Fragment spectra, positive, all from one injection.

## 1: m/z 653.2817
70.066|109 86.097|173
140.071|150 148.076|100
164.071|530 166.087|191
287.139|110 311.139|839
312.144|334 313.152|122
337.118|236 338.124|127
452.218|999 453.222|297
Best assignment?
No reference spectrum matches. Formula: undetermined. Small ions: 86.097 C5H12N+, 70.066 C4H8N+. Often a marker: 86.097 (leucine or isoleucine immonium); isomers are possible. Observed at 2.4 min.

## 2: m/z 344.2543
70.066|91(C4H8N+) 72.081|456(C4H10N+)
84.081|59(C5H10N+) 86.097|999(C5H12N+)
120.081|69(C8H10N+) 185.165|467(C10H21N2O+ (loss of C7H13NO3))
199.180|76(C11H23N2O+ (loss of C6H11NO3)) 213.160|204(C11H21N2O2+ (loss of C6H13NO2))
239.117|58 254.117|210
283.060|292 296.128|80
298.071|85 299.053|145
What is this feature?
Tentatively Val-Leu-Ile, CCC(C)C(NC(=O)C(CC(C)C)NC(=O)C(N)C(C)C)C(=O)O or a related isomer (C17H33N3O4, [M+H]+). Likely class: Polypeptides. Confidence 0.51. Observed at 2.4 min.
Structure candidates for C17H33N3O4 [M+H]+, most likely first: 0.06 Val-Ile-Ile, CCC(C)C(NC(=O)C(NC(=O)C(N)C(C)C)C(C)CC)C(=O)O; 0.04 Val-Ile-Leu, CCC(C)C(NC(=O)C(N)C(C)C)C(=O)NC(CC(C)C)C(=O)O; 0.03 Val-Leu-Ile, CCC(C)C(NC(=O)C(CC(C)C)NC(=O)C(N)C(C)C)C(=O)O; 0.87 other

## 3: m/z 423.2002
70.065|348(C4H8N+) 72.081|321(C4H10N+)
84.045|171(C4H6NO+) 84.081|438(C5H10N+)
86.097|999(C5H12N+) 110.071|149(C5H8N3+)
116.071|123(C5H10NO2+) 120.081|303(C8H10N+)
123.081|125(C8H11O+) 129.102|149(C6H13N2O+)
136.076|114(C8H10NO+) 173.129|135(C8H17N2O2+)
235.082|126 423.201|212(C21H28N4NaO4+ precursor)
What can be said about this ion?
Ion C21H28N4NaO4+, likely [M+Na]+ of C21H28N4O4; structure open. This ion alone may not settle the call. Confidence 0.75. Observed at 2.4 min.

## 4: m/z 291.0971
72.081|420(C4H10N+) 130.065|851(C9H8N+ (loss of C5H7NO5))
147.044|476(C9H7O2+ (loss of C5H8N2O3)) 159.092|686(C10H11N2+ (loss of C4H4O5))
170.060|201(C11H8NO+ (loss of C3H7NO4)) 184.076|245(C12H10NO+ (loss of C2H5NO4))
185.071|288(C11H9N2O+ (loss of C3H6O4)) 188.071|467(C11H10NO2+ (loss of C3H5NO3))
201.102|197(C12H13N2O+ (loss of C2H2O4)) 204.102|871(C12H14NO2+ (loss of C2HNO3))
227.082|670(C13H11N2O2+ (loss of CH2O2 + H2O)) 245.092|999(C13H13N2O3+ (loss of CH2O2))
246.095|148 275.175|256
Annotation?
Tentatively Malonyltryptophan, O=C(O)CC(=O)NC(Cc1c[nH]c2ccccc12)C(=O)O (C14H14N2O5, [M+H]+). Likely class: Carboxylic acids and derivatives. Confidence 0.67. Observed at 2.4 min.
Structure candidates for C14H14N2O5 [M+H]+, most likely first: 0.67 Malonyltryptophan, O=C(O)CC(=O)NC(Cc1c[nH]c2ccccc12)C(=O)O; 0.33 other

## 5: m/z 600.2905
70.065|379(C4H8N+) 72.081|160(C4H10N+)
84.081|159(C5H10N+) 86.097|407(C5H12N+)
147.044|907(C9H7O2+) 150.091|362(C9H12NO+)
180.102|424(C10H14NO2+) 181.049|197(C9H9O4+)
204.102|999(C12H14NO2+) 216.123|219(C10H18NO4+)
273.159|201(C16H21N2O2+) 275.175|166(C16H23N2O2+)
516.249|188(C30H34N3O5+ (loss of CH8O4)) 546.259|177(C31H36N3O6+ (loss of 3 H2O))
Which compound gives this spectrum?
Ion C31H42N3O9+, likely [M+H]+ of C31H41N3O9; structure open. Confidence 0.85. Observed at 2.4 min.

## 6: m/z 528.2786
70.066|428(C4H8N+) 72.081|248(C4H10N+)
74.060|74(C3H8NO+) 84.081|101(C5H10N+)
86.097|999(C5H12N+) 102.055|66(C4H8NO2+)
120.081|695(C8H10N+) 129.102|122(C6H13N2O+)
143.118|104(C7H15N2O+) 171.113|78(C8H15N2O2+)
215.139|122(C10H19N2O3+) 233.165|214(C14H21N2O+)
381.211|141 528.280|173(C25H39N5NaO6+ precursor)
What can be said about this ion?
Ion C25H39N5NaO6+, likely [M+Na]+ of C25H39N5O6; structure open. Likely class: Polypeptides. Confidence 0.83. Observed at 2.4 min.

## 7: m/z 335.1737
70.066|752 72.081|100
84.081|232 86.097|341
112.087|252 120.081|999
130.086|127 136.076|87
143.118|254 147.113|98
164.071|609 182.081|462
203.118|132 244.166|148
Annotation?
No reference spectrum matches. Formula: undetermined. Small ions: 147.113 C6H15N2O2+, 120.081 C8H10N+, 86.097 C5H12N+, 84.081 C5H10N+, 72.081 C4H10N+, 70.066 C4H8N+. Often a marker: 120.081 (phenylalanine immonium), 86.097 (leucine or isoleucine immonium), 84.081 (lysine or pipecolate immonium); isomers are possible. Observed at 2.5 min.

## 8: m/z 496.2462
70.065|999(C4H8N+) 72.081|98(C4H10N+)
84.045|52(C4H6NO+) 84.081|83(C5H10N+)
86.097|275(C5H12N+) 110.071|63(C5H8N3+)
120.081|145(C8H10N+) 130.050|49(C5H8NO3+)
136.076|207(C8H10NO+) 207.113|78(C11H15N2O2+)
225.076|87(C11H13O5+) 263.139|673(C14H19N2O3+)
408.146|50(C23H22NO6+ (loss of C4H12N2)) 496.244|114(C27H34N3O6+ precursor)
Best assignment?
Ion C27H34N3O6+, likely [M+H]+ of C27H33N3O6; structure open. This scan alone may not settle the call. Confidence 0.88. Observed at 2.5 min.
Structure candidates for C27H33N3O6 [M+H]+, most likely first: 0.06 COc1ccc2cc1Oc1cc(cc(OC)c1O)C=CC(=O)NCCCCNCCCNC(=O)C=C2; 0.04 COc1cc2ccc1Oc1cc(cc(OC)c1O)C=CC(=O)NCCCCNCCCNC(=O)C=C2 (in silico); 0.03 COc1c2ccc(c1OC)Oc1cc(ccc1O)C=CC(=O)NCCCNCCCCNC(=O)C=C2; 0.87 other

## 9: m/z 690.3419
70.065|466(C4H8N+) 72.081|220(C4H10N+)
84.045|93(C4H6NO+) 84.081|97(C5H10N+)
86.097|311(C5H12N+) 116.071|146(C5H10NO2+)
120.081|86(C8H10N+) 129.102|88(C6H13N2O+)
130.050|74(C5H8NO3+) 136.076|145(C8H10NO+)
147.077|98(C5H11N2O3+) 177.054|95(C10H9O3+)
213.123|999(C10H17N2O3+) 214.126|89
Annotation?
Ion C30H52N5O11S+, likely [M+H]+ of C30H51N5O11S; structure open. This scan alone may not settle the call. Confidence 0.78. Observed at 2.5 min.
Structure candidates for C30H51N5O11S [M+H]+, most likely first: 0.15 CSCCC(NCC(=O)C(O)C(O)C(O)CO)C(=O)NC(C)C(=O)NC(CC(C)C)C(=O)N1CCCC1C(=O)N1CCCC1C(=O)O (in silico); 0.85 other

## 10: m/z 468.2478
70.065|455(C4H8N+) 72.081|447(C4H10N+)
84.081|242(C5H10N+) 86.097|999(C5H12N+)
120.081|317(C8H10N+) 147.044|305(C9H7O2+)
177.055|594(C10H9O3+) 191.082|503(C10H11N2O2+)
204.102|379(C12H14NO2+) 234.112|289(C13H16NO3+)
292.202|306(C16H26N3O2+ (loss of C10H8O3)) 307.128|293(C15H19N2O5+ (loss of C11H15N))
322.212|240(C17H28N3O3+ (loss of C9H6O2)) 468.251|299(C26H34N3O5+ precursor)
Annotation?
Tentatively COc1cc(C=CC(=O)N(CCCCN)CCCNC(=O)C=Cc2ccc(O)cc2)ccc1O or a related isomer (C26H33N3O5, [M+H]+). Confidence 0.52. Observed at 2.5 min.
Structure candidates for C26H33N3O5 [M+H]+, most likely first: 0.08 COc1cc(C=CC(=O)N(CCCCN)CCCNC(=O)C=Cc2ccc(O)cc2)ccc1O; 0.07 COc1cc(C=CC(=O)NCCCCNCCCNC(=O)C=Cc2ccc(O)cc2)ccc1O; 0.06 COc1cc(C=CC(=O)NCCCN(CCCCN)C(=O)C=Cc2ccc(O)cc2)ccc1O; 0.06 COc1cc(C=CC(=O)NCCCNCCCCNC(=O)C=Cc2ccc(O)cc2)ccc1O; 0.73 other

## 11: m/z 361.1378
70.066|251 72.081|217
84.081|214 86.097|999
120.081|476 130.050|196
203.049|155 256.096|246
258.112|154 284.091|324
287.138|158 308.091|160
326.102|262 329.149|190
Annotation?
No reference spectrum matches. Formula candidates: C18H21N2O6+ (score 0.10, explains 96%). Neutral losses: H2O + NH3 to 326.102, C2H2O3 to 287.138. Small ions: 130.050 C5H8NO3+, 120.081 C8H10N+, 86.097 C5H12N+, 84.081 C5H10N+, 72.081 C4H10N+, 70.066 C4H8N+. Often a marker: 120.081 (phenylalanine immonium), 86.097 (leucine or isoleucine immonium), 84.081 (lysine or pipecolate immonium); isomers are possible. Observed at 2.5 min.

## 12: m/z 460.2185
70.065|91(C4H8N+) 72.081|85(C4H10N+)
84.045|34(C4H6NO+) 84.081|52(C5H10N+)
86.097|252(C5H12N+) 110.071|39(C5H8N3+)
120.081|118(C8H10N+) 129.102|31(C6H13N2O+)
136.076|29(C8H10NO+) 151.039|128(C8H7O3+)
187.108|25 187.144|38(C9H19N2O2+)
201.123|25(C9H17N2O3+) 460.221|999(C25H31N3NaO4+ precursor)
What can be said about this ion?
Ion C25H31N3NaO4+, likely [M+Na]+ of C25H31N3O4; structure open. Confidence 0.71. Observed at 2.5 min.
Structure candidates for C25H31N3O4 [M+Na]+, most likely first: 0.14 Dicoumaroyl Spermidine, O=C(C=Cc1ccc(O)cc1)NCCCCNCCCNC(=O)C=Cc1ccc(O)cc1; 0.13 O=C1CC(c2ccc(O)cc2)NCCCN(C(=O)C=Cc2ccc(O)cc2)CCCCN1; 0.08 Lunarine, O=C1CCC23C=CC(=O)NCCCCNCCCNC(=O)C=Cc4ccc(c2c4)OC3C1; 0.65 other

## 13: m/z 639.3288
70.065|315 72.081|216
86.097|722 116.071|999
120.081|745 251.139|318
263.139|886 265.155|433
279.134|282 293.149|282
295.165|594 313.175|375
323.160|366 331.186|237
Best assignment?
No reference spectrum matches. Formula: undetermined. Small ions: 120.081 C8H10N+, 116.071 C5H10NO2+, 86.097 C5H12N+, 72.081 C4H10N+, 70.065 C4H8N+. Often a marker: 120.081 (phenylalanine immonium), 86.097 (leucine or isoleucine immonium), 70.065 (proline immonium); isomers are possible. Observed at 2.5 min.

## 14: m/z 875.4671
70.066|87(C4H8N+) 72.081|203(C4H10N+)
86.097|89(C5H12N+) 147.044|519(C9H7O2+)
203.118|71(C12H15N2O+) 204.102|635(C12H14NO2+)
205.105|56 221.129|121(C12H17N2O2+)
274.191|100(C16H24N3O+) 275.174|174
292.202|568(C16H26N3O2+) 293.206|106
438.239|999(C25H32N3O4+) 439.243|259
Best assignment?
Best ion formula, uncertain: C50H63N6O8+. Confidence 0.67. Observed at 2.5 min.

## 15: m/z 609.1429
70.065|43 72.081|39
86.097|89 89.060|156(C4H9O2+)
120.081|36 133.086|90(C6H13O3+)
271.060|999(C15H11O5+) 272.063|158
447.092|40
Which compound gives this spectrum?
Ion C27H29O16+, likely [M+H]+ of C27H28O16; structure open. Likely class: Flavonoids. Confidence 0.76. Observed at 2.5 min.

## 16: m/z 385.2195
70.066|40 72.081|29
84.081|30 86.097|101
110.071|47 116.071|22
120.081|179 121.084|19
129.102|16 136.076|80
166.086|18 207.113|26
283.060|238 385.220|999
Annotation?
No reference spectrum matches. Formula: undetermined. Small ions: 120.081 C8H10N+, 116.071 C5H10NO2+, 86.097 C5H12N+, 84.081 C5H10N+, 72.081 C4H10N+, 70.066 C4H8N+. Often a marker: 120.081 (phenylalanine immonium), 86.097 (leucine or isoleucine immonium), 70.066 (proline immonium); isomers are possible. Observed at 2.6 min.

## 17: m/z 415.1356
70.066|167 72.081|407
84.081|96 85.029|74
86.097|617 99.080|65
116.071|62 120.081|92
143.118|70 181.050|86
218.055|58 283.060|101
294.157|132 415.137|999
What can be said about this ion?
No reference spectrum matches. Formula candidates: C17H23N2O10+ (score 0.22, explains 96%). Small ions: 143.118 C7H15N2O+, 120.081 C8H10N+, 116.071 C5H10NO2+, 86.097 C5H12N+, 85.029 C4H5O2+, 84.081 C5H10N+, 72.081 C4H10N+, 70.066 C4H8N+. Often a marker: 86.097 (leucine or isoleucine immonium), 84.081 (lysine or pipecolate immonium), 70.066 (proline immonium); isomers are possible. Observed at 2.6 min.

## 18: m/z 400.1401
70.065|34 86.097|101(C5H12N+)
100.076|50(C5H10NO+) 101.060|171(C5H9O2+)
118.086|552(C5H12NO2+) 120.081|37
207.065|34 283.060|999(C16H11O5+ (loss of C5H11NO2))
284.063|181
Identity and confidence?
Ion C21H22NO7+, likely [M+H]+ of C21H21NO7; structure open. This scan alone may not settle the call. Confidence 0.73. Observed at 2.6 min.

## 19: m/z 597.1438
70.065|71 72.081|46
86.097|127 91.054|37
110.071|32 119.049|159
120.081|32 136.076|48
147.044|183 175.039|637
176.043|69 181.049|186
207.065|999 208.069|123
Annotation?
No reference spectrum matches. Formula: undetermined. Small ions: 86.097 C5H12N+, 70.065 C4H8N+. Observed at 2.6 min.

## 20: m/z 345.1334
60.081|279 70.065|89
85.029|999(C4H5O2+) 121.101|208
137.060|95(C8H9O2+) 139.112|409(C9H15O+)
185.117|100 203.070|101(C12H11O3+ (loss of C7H10O3))
203.128|727 253.086|166(C16H13O3+ (loss of C3H8O3))
285.112|423(C17H17O4+ (loss of C2H4O2)) 286.115|94
287.148|251 327.124|231(C19H19O5+ (loss of H2O))
What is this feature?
Best ion formula, uncertain: C19H21O6+. Confidence 0.53. Observed at 2.6 min.

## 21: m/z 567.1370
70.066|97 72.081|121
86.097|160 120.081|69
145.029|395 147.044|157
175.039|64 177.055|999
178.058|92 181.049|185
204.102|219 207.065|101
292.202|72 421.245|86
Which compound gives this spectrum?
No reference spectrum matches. Formula: undetermined. Small ions: 120.081 C8H10N+, 86.097 C5H12N+, 72.081 C4H10N+, 70.066 C4H8N+. Often a marker: 86.097 (leucine or isoleucine immonium); isomers are possible. Observed at 2.6 min.

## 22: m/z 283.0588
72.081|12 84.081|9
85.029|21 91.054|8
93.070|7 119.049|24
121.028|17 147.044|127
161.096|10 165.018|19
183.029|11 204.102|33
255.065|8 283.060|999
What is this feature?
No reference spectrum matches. Formula candidates: C11H12ClN4O3+ (score 0.08, explains 81%). Small ions: 93.070 C7H9+, 91.054 C7H7+, 85.029 C4H5O2+, 84.081 C5H10N+, 72.081 C4H10N+. Observed at 2.7 min.

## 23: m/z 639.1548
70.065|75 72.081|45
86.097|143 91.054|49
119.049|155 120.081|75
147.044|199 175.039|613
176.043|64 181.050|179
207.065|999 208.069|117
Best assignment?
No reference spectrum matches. Formula: undetermined. Small ions: 120.081 C8H10N+, 86.097 C5H12N+, 70.065 C4H8N+. Observed at 2.7 min.

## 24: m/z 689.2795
70.065|485(C4H8N+) 72.081|147(C4H10N+)
86.097|459(C5H12N+) 116.071|116(C5H10NO2+)
120.081|110(C8H10N+) 136.076|110(C8H10NO+)
179.055|187 187.144|127(C9H19N2O2+)
213.124|999(C10H17N2O3+) 329.116|97
345.144|101 361.117|290
657.252|120(C33H38N4NaO9+ (loss of CH4O)) 689.283|152(C34H42N4NaO10+ precursor)
Best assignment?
Best ion formula, uncertain: C34H42N4NaO10+. This ion alone may not settle the call. Confidence 0.68. Observed at 2.7 min.

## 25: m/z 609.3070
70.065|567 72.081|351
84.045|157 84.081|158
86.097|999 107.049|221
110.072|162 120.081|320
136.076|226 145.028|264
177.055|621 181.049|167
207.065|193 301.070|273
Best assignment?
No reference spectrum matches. Formula: undetermined. Small ions: 136.076 C8H10NO+, 120.081 C8H10N+, 86.097 C5H12N+, 84.081 C5H10N+, 84.045 C4H6NO+, 72.081 C4H10N+, 70.065 C4H8N+. Often a marker: 136.076 (tyrosine immonium), 120.081 (phenylalanine immonium), 86.097 (leucine or isoleucine immonium); isomers are possible. Observed at 2.7 min.

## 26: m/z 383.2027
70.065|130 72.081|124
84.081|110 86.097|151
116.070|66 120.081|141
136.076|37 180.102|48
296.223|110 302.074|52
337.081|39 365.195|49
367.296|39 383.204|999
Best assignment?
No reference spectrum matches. Formula candidates: C15H31N2O9+ (score 0.30, explains 72%). Small ions: 136.076 C8H10NO+, 120.081 C8H10N+, 116.070 C5H10NO2+, 86.097 C5H12N+, 84.081 C5H10N+, 72.081 C4H10N+, 70.065 C4H8N+. Often a marker: 136.076 (tyrosine immonium), 120.081 (phenylalanine immonium), 86.097 (leucine or isoleucine immonium); isomers are possible. Observed at 2.7 min.

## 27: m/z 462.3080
60.081|222(C3H10N+) 70.065|389(C4H8N+)
72.081|270(C4H10N+) 81.070|151(C6H9+)
84.081|186(C5H10N+) 85.029|543(C4H5O2+)
86.097|809(C5H12N+) 95.085|134(C7H11+)
109.101|121(C8H13+) 110.071|118
120.081|347(C8H10N+) 147.044|326(C9H7O2+)
150.059|117 462.307|999(C23H44NO8+ precursor)
Which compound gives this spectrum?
Ion C23H44NO8+, likely [M+H]+ of C23H43NO8; structure open. This scan alone may not settle the call. Confidence 0.72. Observed at 2.8 min.

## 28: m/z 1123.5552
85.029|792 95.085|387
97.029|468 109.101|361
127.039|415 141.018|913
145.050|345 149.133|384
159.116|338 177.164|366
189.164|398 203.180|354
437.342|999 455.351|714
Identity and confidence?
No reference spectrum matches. Formula: undetermined. Small ions: 159.116 C12H15+, 149.133 C11H17+, 109.101 C8H13+, 97.029 C5H5O2+, 95.085 C7H11+, 85.029 C4H5O2+. Observed at 2.8 min.

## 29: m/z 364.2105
70.066|157(C4H8N+) 72.081|102(C4H10N+)
81.070|139(C6H9+) 84.081|140(C5H10N+)
86.097|305(C5H12N+) 95.086|98(C7H11+)
99.081|111(C6H11O+) 167.071|88(C9H11O3+ (loss of C9H20NNaO2))
177.055|131(C10H9O3+ (loss of C8H22NNaO2)) 251.125|168(C12H20NaO4+ (loss of C6H11NO))
285.076|139 291.196|72(C18H27O3+ (loss of H4NNaO2))
346.200|216(C18H29NNaO4+ (loss of H2O)) 364.210|999(C18H31NNaO5+ precursor)
Annotation?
Ion C18H31NNaO5+, likely [M+Na]+ of C18H31NO5; structure open. This scan alone may not settle the call. Confidence 0.91. Observed at 2.8 min.

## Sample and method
Sample origin: Mus musculus
Mass spectrometer: Q Exactive
Preparation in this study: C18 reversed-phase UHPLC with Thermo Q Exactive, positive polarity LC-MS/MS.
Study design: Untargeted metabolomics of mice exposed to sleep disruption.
Strain: C57BL/6N
Method: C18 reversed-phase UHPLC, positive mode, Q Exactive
Treatment: sleep disruption (group not specified)
Project: ONR MouseStudy
